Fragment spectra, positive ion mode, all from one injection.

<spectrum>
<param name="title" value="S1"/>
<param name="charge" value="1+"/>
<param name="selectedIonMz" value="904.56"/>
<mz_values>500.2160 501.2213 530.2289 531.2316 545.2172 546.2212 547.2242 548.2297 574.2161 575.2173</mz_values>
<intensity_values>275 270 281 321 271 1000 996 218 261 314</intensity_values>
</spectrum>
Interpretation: Not annotated. It comes off at 0.8 min.

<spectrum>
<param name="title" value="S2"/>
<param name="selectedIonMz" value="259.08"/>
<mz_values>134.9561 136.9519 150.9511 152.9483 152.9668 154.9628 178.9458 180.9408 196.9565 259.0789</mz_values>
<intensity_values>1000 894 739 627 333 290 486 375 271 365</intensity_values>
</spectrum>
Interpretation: Likely inorganic or metal-containing ion. (p = 0.80). It comes off at 0.9 min.

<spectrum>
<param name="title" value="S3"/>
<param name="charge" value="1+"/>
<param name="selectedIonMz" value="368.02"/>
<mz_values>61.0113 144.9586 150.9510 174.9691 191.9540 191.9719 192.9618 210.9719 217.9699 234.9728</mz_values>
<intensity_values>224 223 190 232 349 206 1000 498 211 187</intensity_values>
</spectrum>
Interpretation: Likely inorganic or metal-containing ion. (p = 0.80). It comes off at 0.9 min.

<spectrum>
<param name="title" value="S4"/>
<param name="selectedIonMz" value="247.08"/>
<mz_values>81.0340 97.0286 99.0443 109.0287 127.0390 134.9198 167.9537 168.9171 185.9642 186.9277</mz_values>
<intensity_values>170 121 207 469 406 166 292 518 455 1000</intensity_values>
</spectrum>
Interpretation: By mass alone: 127.0390 C6H7O3+, 109.0287 C6H5O2+, 99.0443 C5H7O2+, 97.0286 C5H5O2+, 81.0340 C5H5O+. It comes off at 0.9 min.

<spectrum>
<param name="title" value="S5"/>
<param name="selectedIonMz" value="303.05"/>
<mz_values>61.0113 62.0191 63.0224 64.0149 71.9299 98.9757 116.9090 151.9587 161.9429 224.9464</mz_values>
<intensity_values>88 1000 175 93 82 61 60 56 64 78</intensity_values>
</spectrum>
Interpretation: No annotation. It comes off at 1.0 min.

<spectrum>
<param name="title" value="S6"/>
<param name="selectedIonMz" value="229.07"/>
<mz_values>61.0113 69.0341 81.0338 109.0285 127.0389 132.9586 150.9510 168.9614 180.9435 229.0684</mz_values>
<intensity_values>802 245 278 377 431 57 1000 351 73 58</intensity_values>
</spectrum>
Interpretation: By mass alone: 127.0389 C6H7O3+, 109.0285 C6H5O2+, 81.0338 C5H5O+, 69.0341 C4H5O+. It comes off at 1.0 min.

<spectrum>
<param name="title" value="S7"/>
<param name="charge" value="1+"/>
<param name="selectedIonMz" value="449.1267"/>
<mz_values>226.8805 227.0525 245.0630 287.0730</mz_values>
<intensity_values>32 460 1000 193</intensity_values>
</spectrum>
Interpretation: Unassigned. It comes off at 1.1 min.

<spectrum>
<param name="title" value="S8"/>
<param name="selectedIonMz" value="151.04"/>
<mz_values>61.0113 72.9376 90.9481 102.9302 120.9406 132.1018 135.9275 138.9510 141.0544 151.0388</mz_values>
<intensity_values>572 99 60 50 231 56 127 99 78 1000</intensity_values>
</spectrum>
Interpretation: No annotation. It comes off at 1.1 min.

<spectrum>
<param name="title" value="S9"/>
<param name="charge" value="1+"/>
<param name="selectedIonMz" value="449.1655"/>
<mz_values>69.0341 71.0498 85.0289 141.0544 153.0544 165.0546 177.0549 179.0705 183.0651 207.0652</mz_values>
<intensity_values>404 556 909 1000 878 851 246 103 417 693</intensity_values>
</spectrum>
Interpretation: By mass alone: 85.0289 C4H5O2+, 71.0498 C4H7O+, 69.0341 C4H5O+. It comes off at 1.1 min.

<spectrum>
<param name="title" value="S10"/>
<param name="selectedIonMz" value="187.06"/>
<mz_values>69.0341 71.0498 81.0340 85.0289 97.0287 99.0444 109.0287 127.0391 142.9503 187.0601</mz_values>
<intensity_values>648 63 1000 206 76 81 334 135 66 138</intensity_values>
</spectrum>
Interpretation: By mass alone: 127.0391 C6H7O3+, 109.0287 C6H5O2+, 99.0444 C5H7O2+, 97.0287 C5H5O2+, 85.0289 C4H5O2+, 81.0340 C5H5O+, 71.0498 C4H7O+, 69.0341 C4H5O+. It comes off at 1.1 min.

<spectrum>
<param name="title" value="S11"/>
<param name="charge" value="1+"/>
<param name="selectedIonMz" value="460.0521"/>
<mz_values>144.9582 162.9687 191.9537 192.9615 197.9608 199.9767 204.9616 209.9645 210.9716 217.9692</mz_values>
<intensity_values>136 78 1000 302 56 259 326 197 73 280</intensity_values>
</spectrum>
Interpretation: Likely inorganic or metal-containing ion. (p = 0.65). It comes off at 1.2 min.

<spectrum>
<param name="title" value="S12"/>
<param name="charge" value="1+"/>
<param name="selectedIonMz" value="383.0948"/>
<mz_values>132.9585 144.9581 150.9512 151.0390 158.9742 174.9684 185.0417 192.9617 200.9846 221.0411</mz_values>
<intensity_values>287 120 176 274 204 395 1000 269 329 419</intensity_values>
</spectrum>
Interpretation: Unassigned. It comes off at 1.2 min.

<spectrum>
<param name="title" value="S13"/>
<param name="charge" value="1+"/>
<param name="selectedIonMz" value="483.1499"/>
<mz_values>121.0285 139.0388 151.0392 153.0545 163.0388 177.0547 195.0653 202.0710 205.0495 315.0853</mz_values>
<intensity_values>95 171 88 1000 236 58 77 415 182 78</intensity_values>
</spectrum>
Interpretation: By mass alone: 153.0545 C8H9O3+, 139.0388 C7H7O3+. It comes off at 1.2 min.

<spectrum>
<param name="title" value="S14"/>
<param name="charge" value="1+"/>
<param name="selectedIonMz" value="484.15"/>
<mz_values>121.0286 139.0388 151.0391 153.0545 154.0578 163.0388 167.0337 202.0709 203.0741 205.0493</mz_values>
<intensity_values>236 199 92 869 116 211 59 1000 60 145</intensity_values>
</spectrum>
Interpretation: By mass alone: 153.0545 C8H9O3+. It comes off at 1.2 min.

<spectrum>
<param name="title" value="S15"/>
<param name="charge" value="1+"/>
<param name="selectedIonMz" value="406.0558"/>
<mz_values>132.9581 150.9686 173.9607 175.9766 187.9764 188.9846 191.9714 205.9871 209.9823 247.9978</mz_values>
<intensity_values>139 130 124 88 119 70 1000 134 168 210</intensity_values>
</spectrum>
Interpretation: Likely inorganic or metal-containing ion. (p = 0.80). It comes off at 1.2 min.

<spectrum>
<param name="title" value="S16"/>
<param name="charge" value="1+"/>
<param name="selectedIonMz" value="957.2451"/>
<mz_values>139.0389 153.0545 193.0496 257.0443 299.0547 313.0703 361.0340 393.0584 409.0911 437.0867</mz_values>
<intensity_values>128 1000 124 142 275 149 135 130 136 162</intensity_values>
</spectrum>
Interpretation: By mass alone: 153.0545 C8H9O3+, 139.0389 C7H7O3+. It comes off at 1.2 min.

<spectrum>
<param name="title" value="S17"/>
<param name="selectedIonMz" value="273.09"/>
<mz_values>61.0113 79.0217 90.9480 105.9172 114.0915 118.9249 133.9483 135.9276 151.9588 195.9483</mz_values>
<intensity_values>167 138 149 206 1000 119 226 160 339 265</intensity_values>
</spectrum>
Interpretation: Likely inorganic or metal-containing ion. (p = 0.80). It comes off at 1.3 min.

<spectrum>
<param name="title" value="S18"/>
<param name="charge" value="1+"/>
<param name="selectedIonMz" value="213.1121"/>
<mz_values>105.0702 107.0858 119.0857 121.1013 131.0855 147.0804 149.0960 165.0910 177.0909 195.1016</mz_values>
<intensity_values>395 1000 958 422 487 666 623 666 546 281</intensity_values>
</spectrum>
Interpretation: By mass alone: 149.0960 C10H13O+, 119.0857 C9H11+, 107.0858 C8H11+, 105.0702 C8H9+. It comes off at 1.3 min.

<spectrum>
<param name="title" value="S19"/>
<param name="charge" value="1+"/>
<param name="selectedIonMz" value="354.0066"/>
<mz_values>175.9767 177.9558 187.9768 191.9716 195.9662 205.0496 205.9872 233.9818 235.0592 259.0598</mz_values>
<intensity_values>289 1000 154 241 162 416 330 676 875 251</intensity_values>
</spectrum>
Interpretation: Likely inorganic or metal-containing ion. (p = 0.80). It comes off at 1.3 min.

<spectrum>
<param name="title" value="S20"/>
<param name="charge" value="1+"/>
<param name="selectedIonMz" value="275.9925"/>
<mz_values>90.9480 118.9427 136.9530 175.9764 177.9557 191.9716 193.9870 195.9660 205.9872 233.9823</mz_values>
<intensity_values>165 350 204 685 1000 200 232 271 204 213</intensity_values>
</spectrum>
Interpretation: Likely inorganic or metal-containing ion. (p = 0.80). It comes off at 1.3 min.

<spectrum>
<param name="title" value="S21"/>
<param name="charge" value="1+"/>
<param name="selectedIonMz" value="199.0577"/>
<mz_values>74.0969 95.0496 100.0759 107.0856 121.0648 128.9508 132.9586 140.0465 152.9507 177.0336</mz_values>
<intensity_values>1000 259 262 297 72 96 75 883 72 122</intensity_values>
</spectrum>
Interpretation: No annotation. It comes off at 1.3 min.

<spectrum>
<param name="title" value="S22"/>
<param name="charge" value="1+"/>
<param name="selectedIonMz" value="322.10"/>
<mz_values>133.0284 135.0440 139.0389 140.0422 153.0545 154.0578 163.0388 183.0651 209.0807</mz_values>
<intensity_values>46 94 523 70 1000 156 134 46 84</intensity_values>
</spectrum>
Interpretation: [M+H]+ of C16H16O7; best candidate, uncertain: 4'-Methyl-epigallocatechin, COc1c(O)cc(C2Oc3cc(O)cc(O)c3CC2O)cc1O. Likely class: Flavonoids. What was isolated is the M+1 isotope of that ion. (p = 0.66). It comes off at 1.3 min.

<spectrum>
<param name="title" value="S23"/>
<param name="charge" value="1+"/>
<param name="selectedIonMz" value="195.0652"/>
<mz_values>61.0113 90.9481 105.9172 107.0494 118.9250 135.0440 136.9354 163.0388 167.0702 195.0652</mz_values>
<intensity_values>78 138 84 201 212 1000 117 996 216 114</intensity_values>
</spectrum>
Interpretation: By mass alone: 107.0494 C7H7O+. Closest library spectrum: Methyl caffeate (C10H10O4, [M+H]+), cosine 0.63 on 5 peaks; too weak to name it. It comes off at 1.4 min.

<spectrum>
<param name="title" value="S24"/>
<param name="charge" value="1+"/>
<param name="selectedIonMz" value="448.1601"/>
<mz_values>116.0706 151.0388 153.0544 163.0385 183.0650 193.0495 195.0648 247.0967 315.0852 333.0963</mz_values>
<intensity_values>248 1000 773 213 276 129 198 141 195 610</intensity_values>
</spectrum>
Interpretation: By mass alone: 116.0706 C5H10NO2+. It comes off at 1.4 min.

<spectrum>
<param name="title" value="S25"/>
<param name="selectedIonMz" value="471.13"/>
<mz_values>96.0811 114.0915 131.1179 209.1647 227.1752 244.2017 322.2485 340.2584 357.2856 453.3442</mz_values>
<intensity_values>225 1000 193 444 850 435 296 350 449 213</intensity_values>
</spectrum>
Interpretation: By mass alone: 131.1179 C6H15N2O+, 114.0915 C6H12NO+, 96.0811 C6H10N+. It comes off at 1.4 min.

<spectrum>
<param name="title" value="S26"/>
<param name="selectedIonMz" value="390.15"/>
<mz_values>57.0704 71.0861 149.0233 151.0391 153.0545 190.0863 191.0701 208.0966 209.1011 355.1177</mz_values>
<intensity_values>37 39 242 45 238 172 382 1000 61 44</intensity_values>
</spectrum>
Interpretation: Unassigned. It comes off at 1.5 min.

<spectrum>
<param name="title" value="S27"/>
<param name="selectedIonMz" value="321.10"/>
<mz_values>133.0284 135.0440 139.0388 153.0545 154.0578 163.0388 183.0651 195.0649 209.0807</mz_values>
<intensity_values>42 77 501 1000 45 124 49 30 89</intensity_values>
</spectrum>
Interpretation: By mass alone: 139.0388 C7H7O3+. It comes off at 1.6 min.

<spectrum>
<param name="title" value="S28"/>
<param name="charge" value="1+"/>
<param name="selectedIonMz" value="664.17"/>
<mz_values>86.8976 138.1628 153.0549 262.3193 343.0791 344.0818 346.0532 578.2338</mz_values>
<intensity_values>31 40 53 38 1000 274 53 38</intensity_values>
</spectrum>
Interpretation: Tentative composition C32H32NaO14+. What was isolated is the M+1 isotope of that ion. (p = 0.66). It comes off at 1.6 min.

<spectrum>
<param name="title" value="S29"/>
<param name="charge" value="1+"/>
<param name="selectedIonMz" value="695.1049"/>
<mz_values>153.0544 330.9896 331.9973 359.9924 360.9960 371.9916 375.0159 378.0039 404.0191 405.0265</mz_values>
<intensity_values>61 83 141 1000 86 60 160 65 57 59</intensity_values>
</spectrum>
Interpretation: No confident match or formula. It comes off at 1.6 min.

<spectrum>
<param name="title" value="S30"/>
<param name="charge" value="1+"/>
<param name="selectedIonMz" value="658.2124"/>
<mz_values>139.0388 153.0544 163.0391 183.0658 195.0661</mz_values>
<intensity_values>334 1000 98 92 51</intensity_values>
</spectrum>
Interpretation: Unassigned. It comes off at 1.6 min.

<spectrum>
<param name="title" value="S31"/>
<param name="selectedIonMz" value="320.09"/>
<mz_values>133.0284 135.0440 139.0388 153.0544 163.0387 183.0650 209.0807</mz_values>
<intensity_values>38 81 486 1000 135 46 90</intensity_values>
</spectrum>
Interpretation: By mass alone: 139.0388 C7H7O3+. It comes off at 1.6 min.

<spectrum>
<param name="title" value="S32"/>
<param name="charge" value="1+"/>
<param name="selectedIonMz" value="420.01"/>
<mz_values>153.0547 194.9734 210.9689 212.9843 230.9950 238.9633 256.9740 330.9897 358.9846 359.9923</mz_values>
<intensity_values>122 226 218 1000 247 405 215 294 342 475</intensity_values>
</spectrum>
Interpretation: Likely inorganic or metal-containing ion. (p = 0.80). It comes off at 1.6 min.

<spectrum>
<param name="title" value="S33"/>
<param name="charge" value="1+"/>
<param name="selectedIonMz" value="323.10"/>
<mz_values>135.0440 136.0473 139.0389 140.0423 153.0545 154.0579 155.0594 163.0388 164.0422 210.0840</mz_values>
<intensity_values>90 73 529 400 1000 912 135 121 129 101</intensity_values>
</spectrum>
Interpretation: By mass alone: 153.0545 C8H9O3+, 139.0389 C7H7O3+. It comes off at 1.6 min.

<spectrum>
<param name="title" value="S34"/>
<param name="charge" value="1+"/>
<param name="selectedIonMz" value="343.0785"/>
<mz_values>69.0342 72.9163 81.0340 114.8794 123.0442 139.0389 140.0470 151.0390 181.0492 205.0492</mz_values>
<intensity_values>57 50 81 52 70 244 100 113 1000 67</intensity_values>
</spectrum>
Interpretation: By mass alone: 139.0389 C7H7O3+, 123.0442 C7H7O2+, 81.0340 C5H5O+, 69.0342 C4H5O+. It comes off at 1.6 min.

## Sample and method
Organism or sample type: Euphorbiaceae
Mass spectrometer: Q-Exactive Plus
Preparation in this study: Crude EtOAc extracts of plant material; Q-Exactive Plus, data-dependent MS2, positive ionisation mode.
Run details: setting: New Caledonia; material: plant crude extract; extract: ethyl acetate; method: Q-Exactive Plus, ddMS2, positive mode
Data set: New Caledonian Euphorbiaceae part1
MassIVE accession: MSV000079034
